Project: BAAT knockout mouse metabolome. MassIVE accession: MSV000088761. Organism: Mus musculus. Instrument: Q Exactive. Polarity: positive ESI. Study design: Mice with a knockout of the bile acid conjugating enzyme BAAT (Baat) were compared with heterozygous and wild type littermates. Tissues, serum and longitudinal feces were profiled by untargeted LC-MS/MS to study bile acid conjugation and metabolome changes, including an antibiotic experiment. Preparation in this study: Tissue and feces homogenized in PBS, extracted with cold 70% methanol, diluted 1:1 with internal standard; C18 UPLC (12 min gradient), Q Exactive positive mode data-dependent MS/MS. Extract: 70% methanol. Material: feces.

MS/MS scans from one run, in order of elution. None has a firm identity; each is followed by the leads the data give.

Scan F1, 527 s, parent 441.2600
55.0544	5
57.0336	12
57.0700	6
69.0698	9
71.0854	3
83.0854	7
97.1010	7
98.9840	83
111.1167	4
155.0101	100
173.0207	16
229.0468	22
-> Tentatively the lipid LPG O-14:1 (C20H41O8P, [M+H]+). Confidence 0.64.
Annotated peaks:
  m/z 55.0544 C4H7+
  m/z 57.0336 C3H5O+
  m/z 57.0700 C4H9+
  m/z 69.0698 C5H9+
  m/z 83.0854 C6H11+
  m/z 97.1010 C7H13+
  m/z 98.9840 H4O4P+
  m/z 155.0101 C3H8O5P+
  m/z 173.0207 C3H10O6P+
  m/z 229.0468 C6H14O7P+

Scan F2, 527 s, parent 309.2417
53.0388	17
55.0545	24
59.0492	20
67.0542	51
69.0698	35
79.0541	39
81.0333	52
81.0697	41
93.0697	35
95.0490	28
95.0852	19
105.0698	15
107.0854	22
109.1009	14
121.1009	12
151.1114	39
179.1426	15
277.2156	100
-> Tentatively the lipid FA 18:3;O methyl ester (C19H32O3, [M+H]+). Confidence 0.63.
Annotated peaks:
  m/z 53.0388 C4H5+
  m/z 55.0545 C4H7+
  m/z 59.0492 C3H7O+
  m/z 67.0542 C5H7+
  m/z 69.0698 C5H9+
  m/z 79.0541 C6H7+
  m/z 81.0333 C5H5O+
  m/z 81.0697 C6H9+
  m/z 93.0697 C7H9+
  m/z 95.0490 C6H7O+
  m/z 95.0852 C7H11+
  m/z 105.0698 C8H9+
  m/z 107.0854 C8H11+
  m/z 109.1009 C8H13+
  m/z 121.1009 C9H13+
  m/z 151.1114 C10H15O+
  m/z 179.1426 C12H19O+
  m/z 277.2156 C18H29O2+

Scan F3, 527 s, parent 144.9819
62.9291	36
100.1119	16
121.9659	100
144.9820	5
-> Likely inorganic or metal-containing ion. Confidence 0.80.

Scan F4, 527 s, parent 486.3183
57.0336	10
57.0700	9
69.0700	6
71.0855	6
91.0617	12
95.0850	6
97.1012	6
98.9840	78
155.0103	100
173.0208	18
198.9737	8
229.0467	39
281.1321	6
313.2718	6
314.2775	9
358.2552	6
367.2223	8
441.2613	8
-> Tentative composition C22H49NO8P+. Another ion of the same compound would help confirm this. Confidence 0.64.
Annotated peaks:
  m/z 57.0336 C3H5O+
  m/z 57.0700 C4H9+
  m/z 69.0700 C5H9+
  m/z 71.0855 C5H11+
  m/z 95.0850 C7H11+
  m/z 97.1012 C7H13+
  m/z 98.9840 H4O4P+
  m/z 155.0103 C3H8O5P+
  m/z 173.0208 C3H10O6P+
  m/z 229.0467 C6H14O7P+
  m/z 441.2613 C20H42O8P+

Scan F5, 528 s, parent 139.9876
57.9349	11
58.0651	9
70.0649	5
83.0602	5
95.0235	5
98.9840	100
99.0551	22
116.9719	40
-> Likely inorganic or metal-containing ion. This scan alone may not settle the call. Confidence 0.78.

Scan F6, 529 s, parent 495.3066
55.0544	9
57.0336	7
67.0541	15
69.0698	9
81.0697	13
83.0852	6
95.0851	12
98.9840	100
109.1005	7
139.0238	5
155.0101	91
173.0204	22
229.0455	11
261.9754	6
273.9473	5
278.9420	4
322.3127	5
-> Ion C24H48O8P+, likely [M+H]+ of C24H47O8P; structure open. Class: Glycerophospholipids. Confidence 0.99.
Annotated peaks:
  m/z 55.0544 C4H7+
  m/z 57.0336 C3H5O+
  m/z 67.0541 C5H7+
  m/z 69.0698 C5H9+
  m/z 81.0697 C6H9+
  m/z 83.0852 C6H11+
  m/z 95.0851 C7H11+
  m/z 98.9840 H4O4P+
  m/z 109.1005 C8H13+
  m/z 155.0101 C3H8O5P+
  m/z 173.0204 C3H10O6P+

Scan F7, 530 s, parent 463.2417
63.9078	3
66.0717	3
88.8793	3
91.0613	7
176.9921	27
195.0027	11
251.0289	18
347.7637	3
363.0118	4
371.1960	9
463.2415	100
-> Probably LPG O-14:1, C20H41O8P, as [M+Na]+. Confidence 0.73.
Annotated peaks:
  m/z 176.9921 C3H7NaO5P+
  m/z 195.0027 C3H9NaO6P+
  m/z 251.0289 C6H13NaO7P+
  m/z 371.1960 C17H33NaO5P+
  m/z 463.2415 C20H41NaO8P+ (precursor)

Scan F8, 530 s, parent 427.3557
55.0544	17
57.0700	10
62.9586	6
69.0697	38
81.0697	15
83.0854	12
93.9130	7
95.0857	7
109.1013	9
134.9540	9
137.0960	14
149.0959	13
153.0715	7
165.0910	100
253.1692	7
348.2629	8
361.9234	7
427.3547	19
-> Ion C29H47O2+, likely [M+H]+ of C29H46O2; structure open. Confidence 0.82.
Structure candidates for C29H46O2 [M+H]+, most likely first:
  CC(C)=CCCC(C)=CCCC(C)CCCC1(C)CCc2c(C)c(O)c(C)c(C)c2O1: 49%
  other: 51%
Annotated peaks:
  m/z 55.0544 C4H7+
  m/z 57.0700 C4H9+
  m/z 69.0697 C5H9+
  m/z 81.0697 C6H9+
  m/z 83.0854 C6H11+
  m/z 95.0857 C7H11+
  m/z 109.1013 C8H13+
  m/z 137.0960 C9H13O+
  m/z 149.0959 C10H13O+
  m/z 165.0910 C10H13O2+
  m/z 427.3547 C29H47O2+ (precursor)
